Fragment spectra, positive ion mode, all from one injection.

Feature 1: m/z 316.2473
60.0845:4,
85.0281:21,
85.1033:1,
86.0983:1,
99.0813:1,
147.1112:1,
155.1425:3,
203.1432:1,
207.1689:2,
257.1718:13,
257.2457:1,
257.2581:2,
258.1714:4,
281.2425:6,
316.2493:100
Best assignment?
Composition C17H34NO4+; not identified further. Likely class: Fatty Acyls. This scan alone may not settle the call. Retention time: 0.5 min.
Peak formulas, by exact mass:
  316.2493 C17H34NO4+ (precursor)
  258.1714 C13H24NO4+ loss of C4H10
  203.1432 C14H19O+
  155.1425 C10H19O+
  85.0281 C4H5O2+

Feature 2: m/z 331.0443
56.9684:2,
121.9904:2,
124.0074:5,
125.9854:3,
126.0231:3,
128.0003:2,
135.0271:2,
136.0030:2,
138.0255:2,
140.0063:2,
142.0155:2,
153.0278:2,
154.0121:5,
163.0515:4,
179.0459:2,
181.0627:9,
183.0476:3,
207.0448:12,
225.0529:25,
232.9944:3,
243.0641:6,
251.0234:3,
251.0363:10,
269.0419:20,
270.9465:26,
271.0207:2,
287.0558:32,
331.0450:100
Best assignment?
Tentative composition C16H11O8+. This scan alone may not settle the call. Retention time: 0.6 min.

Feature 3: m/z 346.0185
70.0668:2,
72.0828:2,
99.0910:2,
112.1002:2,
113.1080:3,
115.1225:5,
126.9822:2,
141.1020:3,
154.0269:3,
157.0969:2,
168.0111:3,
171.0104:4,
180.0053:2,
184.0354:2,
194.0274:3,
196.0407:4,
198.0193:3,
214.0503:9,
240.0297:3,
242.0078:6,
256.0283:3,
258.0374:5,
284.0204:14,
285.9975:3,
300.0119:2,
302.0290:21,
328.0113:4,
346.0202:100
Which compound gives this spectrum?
Likely metal adduct ion. Retention time: 0.6 min.

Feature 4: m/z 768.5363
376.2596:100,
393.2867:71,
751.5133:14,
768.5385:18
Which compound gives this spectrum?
Tentative composition C42H70N7O6+. This ion alone may not settle the call. Retention time: 0.6 min.
Peak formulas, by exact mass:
  768.5385 C42H70N7O6+ (precursor)
  751.5133 C42H67N6O6+ loss of NH3
  393.2867 C21H37N4O3+
  376.2596 C21H34N3O3+

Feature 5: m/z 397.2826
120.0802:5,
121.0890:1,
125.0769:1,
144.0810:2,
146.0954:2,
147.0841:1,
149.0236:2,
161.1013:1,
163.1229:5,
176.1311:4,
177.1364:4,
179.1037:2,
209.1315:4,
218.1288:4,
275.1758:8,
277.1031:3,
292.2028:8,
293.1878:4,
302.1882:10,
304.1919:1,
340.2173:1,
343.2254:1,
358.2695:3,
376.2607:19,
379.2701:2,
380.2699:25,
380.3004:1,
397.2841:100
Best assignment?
Tentative composition C25H37N2O2+. This scan alone may not settle the call. Retention time: 0.6 min.

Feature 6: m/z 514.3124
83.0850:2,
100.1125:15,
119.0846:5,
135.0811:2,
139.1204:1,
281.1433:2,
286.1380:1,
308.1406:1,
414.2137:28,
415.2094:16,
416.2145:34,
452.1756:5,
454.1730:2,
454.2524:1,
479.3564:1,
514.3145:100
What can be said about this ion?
By mass alone: 135.0811 C9H11O+, 100.1125 C6H14N+, 83.0850 C6H11+. Retention time: 0.6 min.

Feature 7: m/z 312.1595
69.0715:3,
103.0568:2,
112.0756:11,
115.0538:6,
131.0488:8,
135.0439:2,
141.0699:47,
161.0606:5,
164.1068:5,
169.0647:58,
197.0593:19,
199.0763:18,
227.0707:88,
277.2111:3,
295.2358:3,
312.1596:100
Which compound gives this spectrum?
[M+H]+ of C19H21NO3, probably Piperettine, O=C(C=CC=CC=Cc1ccc2c(c1)OCO2)N1CCCCC1. Likely class: Benzodioxoles. Retention time: 0.7 min.
Peak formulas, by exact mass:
  312.1596 C19H22NO3+ (precursor)
  227.0707 C14H11O3+ loss of C5H11N
  199.0763 C13H11O2+
  197.0593 C13H9O2+
  169.0647 C12H9O+
  164.1068 C10H14NO+
  161.0606 C10H9O2+
  141.0699 C11H9+
  131.0488 C9H7O+
  115.0538 C9H7+
  112.0756 C6H10NO+
Possible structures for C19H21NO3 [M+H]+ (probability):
  Piperettine, O=C(C=CC=CC=Cc1ccc2c(c1)OCO2)N1CCCCC1, p=0.71
  other, p=0.29

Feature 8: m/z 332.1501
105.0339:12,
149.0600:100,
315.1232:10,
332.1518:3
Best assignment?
[M+NH4]+ of C18H18O5, probably Diethylene glycol dibenzoate, O=C(OCCOCCOC(=O)c1ccccc1)c1ccccc1. Retention time: 0.7 min.
Peak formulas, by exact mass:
  332.1518 C18H22NO5+ (precursor)
  315.1232 C18H19O5+ loss of NH3
  149.0600 C9H9O2+
  105.0339 C7H5O+ benzoyl
Possible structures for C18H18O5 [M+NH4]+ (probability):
  Diethylene glycol dibenzoate, O=C(OCCOCCOC(=O)c1ccccc1)c1ccccc1, p=0.87
  other, p=0.13

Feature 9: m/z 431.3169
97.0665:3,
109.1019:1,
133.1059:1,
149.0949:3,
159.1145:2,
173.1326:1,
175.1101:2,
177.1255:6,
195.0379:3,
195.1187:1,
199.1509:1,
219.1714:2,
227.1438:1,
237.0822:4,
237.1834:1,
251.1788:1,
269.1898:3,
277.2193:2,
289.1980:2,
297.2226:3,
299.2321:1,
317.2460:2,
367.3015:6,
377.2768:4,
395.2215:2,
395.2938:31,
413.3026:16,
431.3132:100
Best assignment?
Composition C27H43O4+; not identified further. This scan alone may not settle the call. Retention time: 0.7 min.
Peak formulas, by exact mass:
  431.3132 C27H43O4+ (precursor)
  395.2938 C27H39O2+ loss of 2 H2O
  367.3015 C26H39O+ loss of CH2O2 + H2O
  317.2460 C21H33O2+
  297.2226 C21H29O+
  269.1898 C19H25O+
  227.1438 C16H19O+

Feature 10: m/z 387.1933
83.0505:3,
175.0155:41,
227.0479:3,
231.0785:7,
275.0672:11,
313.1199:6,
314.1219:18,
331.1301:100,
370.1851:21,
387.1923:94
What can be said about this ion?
Precursor loses C4H8 to 331.1301. Formula candidates: C19H32O6P+ (score 0.43, explains 67%). Retention time: 0.8 min.

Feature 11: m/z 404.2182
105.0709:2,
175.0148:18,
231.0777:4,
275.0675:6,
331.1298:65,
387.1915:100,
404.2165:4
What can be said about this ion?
Likely metal adduct ion. Retention time: 0.8 min.

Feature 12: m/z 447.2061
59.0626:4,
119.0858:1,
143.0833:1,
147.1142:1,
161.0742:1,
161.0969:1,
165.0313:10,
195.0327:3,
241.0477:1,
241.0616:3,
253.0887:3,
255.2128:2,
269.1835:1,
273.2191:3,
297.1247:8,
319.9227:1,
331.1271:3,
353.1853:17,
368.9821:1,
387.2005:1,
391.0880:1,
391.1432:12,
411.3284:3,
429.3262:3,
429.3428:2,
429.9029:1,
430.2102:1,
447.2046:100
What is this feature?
Precursor loses C4H8 to 391.1432. By mass alone: 119.0858 C9H11+. Retention time: 0.8 min.

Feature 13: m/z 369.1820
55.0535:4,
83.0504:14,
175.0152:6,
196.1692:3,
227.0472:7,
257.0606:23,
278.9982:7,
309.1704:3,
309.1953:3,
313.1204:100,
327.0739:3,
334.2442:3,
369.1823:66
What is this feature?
Tentative composition C21H25N2O4+. Retention time: 0.9 min.
Peak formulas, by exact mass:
  369.1823 C21H25N2O4+ (precursor)
  313.1204 C17H17N2O4+ loss of C4H8
  83.0504 C5H7O+
  55.0535 C4H7+

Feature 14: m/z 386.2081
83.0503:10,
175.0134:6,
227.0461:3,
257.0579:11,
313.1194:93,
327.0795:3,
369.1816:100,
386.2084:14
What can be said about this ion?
Tentative composition C19H33NO5P+. Retention time: 0.9 min.
Peak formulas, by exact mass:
  386.2084 C19H33NO5P+ (precursor)
  369.1816 C19H30O5P+ loss of NH3
  313.1194 C15H22O5P+ loss of C4H11N
  257.0579 C11H14O5P+
  83.0503 C5H7O+

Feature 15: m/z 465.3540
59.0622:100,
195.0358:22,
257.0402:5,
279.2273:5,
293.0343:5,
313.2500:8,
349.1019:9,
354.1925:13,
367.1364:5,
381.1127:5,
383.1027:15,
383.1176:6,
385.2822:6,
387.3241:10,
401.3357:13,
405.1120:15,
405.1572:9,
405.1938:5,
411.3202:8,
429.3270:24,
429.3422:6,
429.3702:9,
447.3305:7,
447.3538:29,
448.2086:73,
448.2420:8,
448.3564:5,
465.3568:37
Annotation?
Tentative composition C28H49O5+. This scan alone may not settle the call. Retention time: 1.0 min.

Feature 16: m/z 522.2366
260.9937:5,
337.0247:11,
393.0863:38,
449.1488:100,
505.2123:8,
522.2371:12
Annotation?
Formula candidates: C23H40NO10S+ (score 0.49, explains 96%). Retention time: 1.0 min.

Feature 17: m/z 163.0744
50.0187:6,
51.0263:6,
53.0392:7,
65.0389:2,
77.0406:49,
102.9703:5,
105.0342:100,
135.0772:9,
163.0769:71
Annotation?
Tentative composition C10H11O2+. This scan alone may not settle the call. Retention time: 1.0 min.
Peak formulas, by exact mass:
  163.0769 C10H11O2+ (precursor)
  105.0342 C7H5O+ loss of C3H6O
  53.0392 C4H5+
Possible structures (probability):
  Benzoylacetone, CC(=O)CC(=O)c1ccccc1 as [M+H]+, p=0.18
  Allyl benzoate, C=CCOC(=O)c1ccccc1 as [M+H]+, p=0.08
  3-hydroxypropyl benzoate, O=C(OCCCO)c1ccccc1 as [M+H-H2O]+, p=0.04
  other, p=0.70

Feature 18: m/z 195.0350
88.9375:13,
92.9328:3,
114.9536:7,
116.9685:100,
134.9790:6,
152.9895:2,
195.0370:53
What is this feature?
Likely inorganic or metal-containing ion. Retention time: 1.0 min.

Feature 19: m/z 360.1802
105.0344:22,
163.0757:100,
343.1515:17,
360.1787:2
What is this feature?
Tentatively Di(propylene glycol) dibenzoate, CC(COCC(C)OC(=O)c1ccccc1)OC(=O)c1ccccc1 or a related isomer (C20H22O5, [M+NH4]+). Retention time: 1.0 min.
Peak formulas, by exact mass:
  360.1787 C20H26NO5+ (precursor)
  163.0757 C10H11O2+
  105.0344 C7H5O+
Possible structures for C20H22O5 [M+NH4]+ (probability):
  Di(propylene glycol) dibenzoate, CC(COCC(C)OC(=O)c1ccccc1)OC(=O)c1ccccc1, p=0.40
  3-(3-benzoyloxypropoxy)propyl benzoate, O=C(OCCCOCCCOC(=O)c1ccccc1)c1ccccc1, p=0.08
  2-(2-benzoyloxypropoxy)propyl benzoate, CC(COC(=O)c1ccccc1)OCC(C)OC(=O)c1ccccc1, p=0.04
  2-(1-benzoyloxypropan-2-yloxy)propyl benzoate, CC(COC(=O)c1ccccc1)OC(C)COC(=O)c1ccccc1, p=0.03
  other, p=0.45

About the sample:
Species: Homo sapiens
Method: positive mode QTOF
Clinical group: healthy control
Material: fasted plasma
Data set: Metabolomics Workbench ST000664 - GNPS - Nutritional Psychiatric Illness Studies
